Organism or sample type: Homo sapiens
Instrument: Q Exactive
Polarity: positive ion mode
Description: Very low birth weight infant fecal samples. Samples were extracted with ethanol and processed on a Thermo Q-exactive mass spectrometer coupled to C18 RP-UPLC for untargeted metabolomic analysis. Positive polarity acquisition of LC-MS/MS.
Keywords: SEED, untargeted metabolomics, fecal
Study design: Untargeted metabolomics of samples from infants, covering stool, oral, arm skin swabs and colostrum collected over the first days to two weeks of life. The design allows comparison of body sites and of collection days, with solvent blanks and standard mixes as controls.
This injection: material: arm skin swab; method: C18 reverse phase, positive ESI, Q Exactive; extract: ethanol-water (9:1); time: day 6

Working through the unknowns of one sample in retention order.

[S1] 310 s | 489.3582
[57.0704, 26][C4H9+]  [69.0702, 16][C5H9+]  [71.0859, 13][C5H11+]  [81.0701, 13][C6H9+]  [83.0858, 11][C6H11+]  [85.1014, 13][C6H13+]  [89.0597, 24]  [95.0855, 24][C7H11+]  [107.0857, 12][C8H11+]  [109.1012, 21][C8H13+]  [121.1013, 13]  [123.1170, 12][C9H15+]  [143.0703, 14][C7H11O3+]  [199.0966, 10][C10H15O4+]  [201.1485, 13][C11H21O3+]  [313.2733, 15][C19H37O3+]  [339.2694, 12][C24H35O+]  [411.3265, 27][C28H43O2+]  [455.3367, 14]  [471.3469, 100][C30H47O4+]  [472.3508, 36]  [489.3546, 18][C30H49O5+ (precursor)]
Assignment: Best ion formula, uncertain: C30H49O5+. (p = 0.59)

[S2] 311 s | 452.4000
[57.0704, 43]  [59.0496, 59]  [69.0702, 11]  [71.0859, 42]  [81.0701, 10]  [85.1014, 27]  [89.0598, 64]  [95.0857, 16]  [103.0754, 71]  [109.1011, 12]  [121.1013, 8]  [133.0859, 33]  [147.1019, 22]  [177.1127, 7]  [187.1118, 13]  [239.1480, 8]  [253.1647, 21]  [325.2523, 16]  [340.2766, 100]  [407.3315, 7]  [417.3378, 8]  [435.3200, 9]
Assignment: Low-mass fragments fit 147.1019 C7H15O3+, 109.1011 C8H13+, 95.0857 C7H11+, 89.0598 C4H9O2+, 85.1014 C6H13+, 81.0701 C6H9+, 71.0859 C5H11+, 69.0702 C5H9+, 59.0496 C3H7O+, 57.0704 C4H9+. Often a marker: 89.0598 (polyethylene glycol unit); isomers are possible. No confident formula. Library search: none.

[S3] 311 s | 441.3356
[57.0695, 4][C4H9+]  [69.0692, 5][C5H9+]  [81.0689, 7][C6H9+]  [93.0687, 4]  [95.0843, 11]  [107.0842, 6]  [109.0998, 9]  [119.0841, 4]  [121.0998, 6]  [123.1154, 6]  [133.1015, 4][C10H13+]  [135.1168, 5][C10H15+]  [137.1326, 4]  [285.1849, 11][C19H25O2+]  [327.2682, 4]  [340.2761, 13][C24H36O+•]  [341.2836, 18][C24H37O+]  [342.2872, 4]  [405.3160, 4]  [423.3259, 100][C29H43O2+]  [424.3293, 32]  [441.3352, 54][C29H45O3+ (precursor)]
Assignment: Likely formula C29H44O3 ([M+H]+, ion C29H45O3+). (p = 0.86)

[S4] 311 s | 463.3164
[57.0704, 9][C4H9+]  [69.0701, 6][C5H9+]  [71.0859, 9][C5H11+]  [81.0699, 5][C6H9+]  [83.0858, 2][C6H11+]  [85.1012, 6][C6H13+]  [87.0444, 7][C4H7O2+]  [89.0598, 12]  [90.9764, 5]  [93.0697, 2][C7H9+]  [95.0858, 8][C7H11+]  [107.0853, 2][C8H11+]  [109.1008, 5][C8H13+]  [115.0752, 2][C6H11O2+]  [121.1011, 5]  [123.1169, 2][C9H15+]  [133.0858, 6]  [133.1012, 2][C10H13+]  [135.1168, 4][C10H15+]  [151.1118, 2][C10H15O+]  [201.1114, 5]  [463.3183, 100][C29H44NaO3+ (precursor)]
Assignment: Likely formula C29H44O3 ([M+Na]+, ion C29H44NaO3+). This ion alone may not settle the call. (p = 0.81)

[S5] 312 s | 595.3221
[57.0704, 40][C4H9+]  [59.0610, 9]  [71.0130, 8][C3H3O2+]  [71.0859, 11][C5H11+]  [73.0651, 20][C4H9O+]  [87.0443, 7][C4H7O2+]  [89.0234, 47][C3H5O3+]  [89.0598, 19][C4H9O2+]  [95.0857, 7][C7H11+]  [99.0077, 74][C4H3O3+]  [103.0389, 9][C4H7O3+]  [117.0183, 11][C4H5O4+]  [133.0860, 13][C6H13O3+]  [152.9949, 19][C3H6O5P+]  [155.0707, 10][C8H11O3+]  [162.9793, 18][C4H4O5P+]  [173.0812, 6][C8H13O4+]  [180.9898, 100][C4H6O6P+]  [237.0520, 12][C8H14O6P+]  [283.2629, 92][C18H35O2+]  [409.1248, 8][C16H26O10P+]  [447.3471, 11]
Assignment: Best ion formula, uncertain: C28H52O11P+. (p = 0.65)

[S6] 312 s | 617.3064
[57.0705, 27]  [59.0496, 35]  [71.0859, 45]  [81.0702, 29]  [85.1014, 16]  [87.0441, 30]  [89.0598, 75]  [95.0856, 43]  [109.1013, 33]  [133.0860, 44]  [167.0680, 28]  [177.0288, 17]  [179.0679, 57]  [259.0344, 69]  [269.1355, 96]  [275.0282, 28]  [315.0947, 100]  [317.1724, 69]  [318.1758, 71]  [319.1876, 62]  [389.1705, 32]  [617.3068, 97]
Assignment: Low-mass fragments fit 109.1013 C8H13+, 95.0856 C7H11+, 89.0598 C4H9O2+, 87.0441 C4H7O2+, 85.1014 C6H13+, 81.0702 C6H9+, 71.0859 C5H11+, 59.0496 C3H7O+, 57.0705 C4H9+. Often a marker: 89.0598 (polyethylene glycol unit); isomers are possible. No confident formula. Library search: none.

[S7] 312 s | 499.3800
[57.0705, 9][C4H9+]  [59.0497, 7][C3H7O+]  [59.0608, 14]  [69.0704, 7][C5H9+]  [71.0860, 10][C5H11+]  [81.0701, 16][C6H9+]  [83.0860, 8][C6H11+]  [87.0442, 15][C4H7O2+]  [89.0600, 15]  [90.9768, 15]  [93.0702, 9][C7H9+]  [95.0495, 8][C6H7O+]  [95.0858, 11][C7H11+]  [97.1017, 7][C7H13+]  [107.0860, 9][C8H11+]  [109.1015, 12][C8H13+]  [121.1015, 7]  [123.1171, 7][C9H15+]  [125.0965, 7][C8H13O+]  [133.0864, 7]  [226.9529, 8]  [499.3791, 100][C32H51O4+ (precursor)]
Assignment: Best ion formula, uncertain: C32H51O4+. This scan alone may not settle the call. (p = 0.78)

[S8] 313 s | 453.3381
[57.0704, 59][C4H9+]  [59.0496, 84][C3H7O+]  [69.0703, 16][C5H9+]  [71.0859, 47][C5H11+]  [81.0700, 16][C6H9+]  [85.1014, 33][C6H13+]  [89.0598, 78]  [93.0699, 11][C7H9+]  [95.0856, 21][C7H11+]  [97.1013, 10][C7H13+]  [103.0754, 100][C5H11O2+]  [109.1013, 12][C8H13+]  [121.1011, 16]  [133.0858, 32]  [135.1169, 10][C10H15+]  [147.1017, 35][C7H15O3+]  [253.1644, 28]  [340.2768, 28][C24H36O+•]  [435.3250, 42][C30H43O2+]  [436.3278, 13]  [447.3478, 11]  [453.3370, 100][C30H45O3+ (precursor)]
Assignment: Best ion formula, uncertain: C30H45O3+. This scan alone may not settle the call. (p = 0.88)

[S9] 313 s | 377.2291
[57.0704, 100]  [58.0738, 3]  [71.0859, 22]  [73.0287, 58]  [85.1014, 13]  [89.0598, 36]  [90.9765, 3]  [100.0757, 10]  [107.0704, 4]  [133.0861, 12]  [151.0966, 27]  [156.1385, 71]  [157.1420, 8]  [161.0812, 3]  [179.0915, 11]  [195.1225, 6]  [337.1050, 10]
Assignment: Low-mass fragments fit 156.1385 C9H18NO+, 89.0598 C4H9O2+, 85.1014 C6H13+, 73.0287 C3H5O2+, 71.0859 C5H11+, 57.0704 C4H9+. Often a marker: 89.0598 (polyethylene glycol unit); isomers are possible. Candidate ion formulas, none certain: C17H33N2O7+ 0.10. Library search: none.

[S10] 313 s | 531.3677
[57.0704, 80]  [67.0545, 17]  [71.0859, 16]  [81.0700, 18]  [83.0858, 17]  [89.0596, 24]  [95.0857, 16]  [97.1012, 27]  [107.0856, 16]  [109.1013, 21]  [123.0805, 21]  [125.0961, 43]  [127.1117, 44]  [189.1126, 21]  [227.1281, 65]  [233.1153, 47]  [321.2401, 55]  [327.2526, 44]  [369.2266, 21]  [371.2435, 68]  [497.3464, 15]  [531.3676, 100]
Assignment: Low-mass fragments fit 109.1013 C8H13+, 107.0856 C8H11+, 97.1012 C7H13+, 95.0857 C7H11+, 89.0596 C4H9O2+, 83.0858 C6H11+, 81.0700 C6H9+, 71.0859 C5H11+, 67.0545 C5H7+, 57.0704 C4H9+. Often a marker: 89.0596 (polyethylene glycol unit); isomers are possible. No confident formula. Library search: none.

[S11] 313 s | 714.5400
[57.0704, 5][C4H9+]  [71.0859, 7][C5H11+]  [81.0701, 3]  [85.1012, 4]  [87.0442, 5][C4H7O2+]  [89.0598, 28][C4H9O2+]  [97.1011, 2]  [109.1014, 3]  [133.0860, 17][C6H13O3+]  [177.1123, 4]  [283.2629, 100][C18H35O2+]  [284.2663, 17]
Assignment: [M+NH4]+ of C36H72O12; probably CCCCCCCCCCCCCCCC(=O)OCCOCCOCCOCCOCCOCCOCCOCCOCCOCCO or a near isomer. Likely class: Fatty Acyls. (p = 0.72).
Ranked candidates for C36H72O12 [M+NH4]+: CCCCCCCCCCCCCCCC(=O)OCCOCCOCCOCCOCCOCCOCCOCCOCCOCCO: 72%; something else: 28%

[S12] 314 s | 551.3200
[57.0704, 15][C4H9+]  [59.0496, 8][C3H7O+]  [59.0608, 9]  [67.0546, 3]  [69.0702, 7][C5H9+]  [71.0858, 13][C5H11+]  [81.0702, 9][C6H9+]  [83.0856, 3]  [85.1013, 8][C6H13+]  [87.0443, 6][C4H7O2+]  [89.0599, 15][C4H9O2+]  [95.0854, 10][C7H11+]  [97.1014, 3]  [101.0712, 2]  [107.0856, 3]  [109.1013, 5][C8H13+]  [133.0863, 9][C6H13O3+]  [135.1169, 3]  [283.2628, 100][C18H35O2+]  [447.3469, 3]  [449.2505, 3]  [551.3160, 39][C28H48NaO9+ (precursor)]
Assignment: Likely formula C28H48O9 ([M+Na]+, ion C28H48NaO9+). (p = 0.72)

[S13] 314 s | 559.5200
[57.0704, 10][C4H9+]  [71.0859, 10][C5H11+]  [81.0700, 5][C6H9+]  [85.1013, 5][C6H13+]  [89.0598, 16]  [93.0698, 3][C7H9+]  [95.0854, 4][C7H11+]  [97.1013, 3][C7H13+]  [107.0856, 3][C8H11+]  [109.1012, 4][C8H13+]  [121.0649, 3][C8H9O+]  [125.0960, 3][C8H13O+]  [133.0858, 8]  [133.1013, 2][C10H13+]  [177.1120, 3]  [233.1150, 18]  [234.1187, 4]  [261.1461, 4]  [347.2544, 3]  [349.2712, 6]  [447.3446, 3]  [559.5176, 100][C34H68N2NaO2+ (precursor)]
Assignment: Best ion formula, uncertain: C34H68N2NaO2+. This ion alone may not settle the call. (p = 0.53)

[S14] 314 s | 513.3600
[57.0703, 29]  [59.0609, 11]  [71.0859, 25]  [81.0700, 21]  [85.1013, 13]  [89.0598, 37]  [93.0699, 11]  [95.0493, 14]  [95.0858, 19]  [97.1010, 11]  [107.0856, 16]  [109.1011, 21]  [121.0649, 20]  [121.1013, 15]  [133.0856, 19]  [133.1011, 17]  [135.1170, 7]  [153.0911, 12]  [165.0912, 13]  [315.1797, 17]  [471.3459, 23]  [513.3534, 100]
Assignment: Low-mass fragments fit 135.1170 C10H15+, 133.1011 C10H13+, 109.1011 C8H13+, 107.0856 C8H11+, 97.1010 C7H13+, 95.0858 C7H11+, 93.0699 C7H9+, 89.0598 C4H9O2+, 85.1013 C6H13+, 81.0700 C6H9+, 71.0859 C5H11+, 59.0609 C2H7N2+, 57.0703 C4H9+. Often a marker: 89.0598 (polyethylene glycol unit); isomers are possible. No confident formula. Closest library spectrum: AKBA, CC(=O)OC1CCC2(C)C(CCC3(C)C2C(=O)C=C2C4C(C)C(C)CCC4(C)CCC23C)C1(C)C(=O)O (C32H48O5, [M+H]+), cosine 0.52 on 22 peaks; too weak to name it.

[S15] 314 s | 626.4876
[57.0704, 4][C4H9+]  [69.0702, 2]  [71.0858, 4]  [81.0702, 2]  [83.0857, 2]  [85.1012, 2]  [87.0442, 4]  [89.0598, 17][C4H9O2+]  [95.0857, 3]  [109.1011, 2]  [133.0860, 9][C6H13O3+]  [177.1123, 3]  [283.2628, 100][C18H35O2+]  [284.2662, 18]
Assignment: [M+NH4]+ of C32H64O10; probably CCCCCCCCCCCCCCCC(=O)OCCOCCOCCOCCOCCOCCOCCOCCO or a near isomer. Likely class: Fatty Acyls. (p = 0.78).
Ranked candidates for C32H64O10 [M+NH4]+: CCCCCCCCCCCCCCCC(=O)OCCOCCOCCOCCOCCOCCOCCOCCO: 78%; something else: 22%

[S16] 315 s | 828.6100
[57.0704, 6][C4H9+]  [69.0703, 5][C5H9+]  [71.0859, 4]  [81.0702, 6][C6H9+]  [83.0856, 5][C6H11+]  [85.1014, 2]  [87.0441, 5][C4H7O2+]  [89.0598, 33][C4H9O2+]  [95.0856, 5][C7H11+]  [97.1013, 4]  [107.0853, 2]  [109.1012, 5][C8H13+]  [133.0859, 19][C6H13O3+]  [177.1120, 4][C8H17O4+]  [309.2781, 100][C20H37O2+]  [310.2814, 16]
Assignment: Tentatively CCCCCCCCC=CCCCCCCCC(=O)OCCOCCOCCOCCOCCOCCOCCOCCOCCOCCOCCOCCO or a related isomer (C42H82O14, [M+NH4]+). (p = 0.68).
Ranked candidates for C42H82O14 [M+NH4]+: CCCCCCCCC=CCCCCCCCC(=O)OCCOCCOCCOCCOCCOCCOCCOCCOCCOCCOCCOCCO: 68%; something else: 32%

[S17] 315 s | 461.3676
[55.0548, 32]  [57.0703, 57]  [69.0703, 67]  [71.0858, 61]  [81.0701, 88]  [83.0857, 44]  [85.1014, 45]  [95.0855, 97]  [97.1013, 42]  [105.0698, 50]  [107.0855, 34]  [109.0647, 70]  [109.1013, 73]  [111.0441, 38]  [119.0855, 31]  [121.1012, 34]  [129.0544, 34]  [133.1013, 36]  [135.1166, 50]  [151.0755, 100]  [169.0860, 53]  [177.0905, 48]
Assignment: Low-mass fragments fit 135.1166 C10H15+, 133.1013 C10H13+, 119.0855 C9H11+, 109.1013 C8H13+, 107.0855 C8H11+, 105.0698 C8H9+, 97.1013 C7H13+, 95.0855 C7H11+, 85.1014 C6H13+, 83.0857 C6H11+, 81.0701 C6H9+, 71.0858 C5H11+, 69.0703 C5H9+, 57.0703 C4H9+, 55.0548 C4H7+. Candidate ion formulas, none certain: C26H53O4S+ 0.14. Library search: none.

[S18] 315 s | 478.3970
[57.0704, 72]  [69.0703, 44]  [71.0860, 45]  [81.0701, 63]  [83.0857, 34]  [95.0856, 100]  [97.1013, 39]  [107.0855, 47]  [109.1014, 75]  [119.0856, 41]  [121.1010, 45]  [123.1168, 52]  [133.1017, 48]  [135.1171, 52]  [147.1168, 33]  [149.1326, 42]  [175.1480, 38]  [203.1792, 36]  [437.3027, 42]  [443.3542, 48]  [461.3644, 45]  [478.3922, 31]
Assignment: Low-mass fragments fit 149.1326 C11H17+, 147.1168 C11H15+, 135.1171 C10H15+, 133.1017 C10H13+, 123.1168 C9H15+, 119.0856 C9H11+, 109.1014 C8H13+, 107.0855 C8H11+, 97.1013 C7H13+, 95.0856 C7H11+, 83.0857 C6H11+, 81.0701 C6H9+, 71.0860 C5H11+, 69.0703 C5H9+, 57.0704 C4H9+. No confident formula. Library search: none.

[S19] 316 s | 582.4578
[57.0704, 5][C4H9+]  [71.0859, 4]  [81.0701, 2]  [87.0442, 3]  [89.0598, 16][C4H9O2+]  [95.0857, 2]  [133.0860, 8][C6H13O3+]  [282.2780, 5][C18H36NO+]  [283.2628, 100][C18H35O2+]  [284.2662, 18]
Assignment: [M+NH4]+ of C30H60O9; probably CCCCCCCCCCCCCCCC(=O)OCCOCCOCCOCCOCCOCCOCCO or a near isomer. (p = 0.71).
Ranked candidates for C30H60O9 [M+NH4]+: CCCCCCCCCCCCCCCC(=O)OCCOCCOCCOCCOCCOCCOCCO: 71%; something else: 29%

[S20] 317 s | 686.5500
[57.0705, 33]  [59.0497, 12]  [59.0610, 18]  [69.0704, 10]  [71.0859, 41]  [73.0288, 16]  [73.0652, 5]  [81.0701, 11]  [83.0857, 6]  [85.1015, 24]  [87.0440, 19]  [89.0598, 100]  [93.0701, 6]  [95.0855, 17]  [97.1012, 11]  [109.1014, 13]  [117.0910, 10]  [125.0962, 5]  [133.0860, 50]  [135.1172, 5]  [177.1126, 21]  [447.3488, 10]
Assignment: Low-mass fragments fit 135.1172 C10H15+, 109.1014 C8H13+, 97.1012 C7H13+, 95.0855 C7H11+, 93.0701 C7H9+, 89.0598 C4H9O2+, 87.0440 C4H7O2+, 85.1015 C6H13+, 83.0857 C6H11+, 81.0701 C6H9+, 73.0652 C4H9O+, 73.0288 C3H5O2+, 71.0859 C5H11+, 69.0704 C5H9+, 59.0610 C2H7N2+, 59.0497 C3H7O+, 57.0705 C4H9+. Often a marker: 89.0598 (polyethylene glycol unit); isomers are possible. No confident formula. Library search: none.

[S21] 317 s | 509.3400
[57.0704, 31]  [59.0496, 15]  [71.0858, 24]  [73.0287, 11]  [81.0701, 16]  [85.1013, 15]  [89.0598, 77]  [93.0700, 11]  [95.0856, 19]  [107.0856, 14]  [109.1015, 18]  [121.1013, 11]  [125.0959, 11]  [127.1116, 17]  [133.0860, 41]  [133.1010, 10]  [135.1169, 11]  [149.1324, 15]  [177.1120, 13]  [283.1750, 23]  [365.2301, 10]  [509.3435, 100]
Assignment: Low-mass fragments fit 149.1324 C11H17+, 135.1169 C10H15+, 133.1010 C10H13+, 109.1015 C8H13+, 107.0856 C8H11+, 95.0856 C7H11+, 93.0700 C7H9+, 89.0598 C4H9O2+, 85.1013 C6H13+, 81.0701 C6H9+, 73.0287 C3H5O2+, 71.0858 C5H11+, 59.0496 C3H7O+, 57.0704 C4H9+. Often a marker: 89.0598 (polyethylene glycol unit); isomers are possible. No confident formula. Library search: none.

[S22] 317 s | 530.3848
[57.0703, 56][C4H9+]  [59.0608, 47]  [67.0545, 53][C5H7+]  [69.0703, 46][C5H9+]  [71.0495, 54][C4H7O+]  [81.0702, 65][C6H9+]  [83.0858, 74][C6H11+]  [95.0856, 100][C7H11+]  [97.1014, 68][C7H13+]  [99.0443, 49][C5H7O2+]  [109.1013, 82][C8H13+]  [121.1013, 49]  [135.1170, 45][C10H15+]  [173.1178, 63][C9H17O3+]  [191.1796, 71][C14H23+]  [213.1122, 57][C11H17O4+]  [227.1280, 53][C12H19O4+]  [251.0548, 90]  [277.2147, 46][C18H29O2+]  [321.2407, 69][C20H33O3+]  [325.2761, 48][C23H35N+•]  [495.3719, 46][C32H49NO3+•]
Assignment: Ion formula C32H52NO5+; adduct and structure open. This scan alone may not settle the call. (p = 0.93)
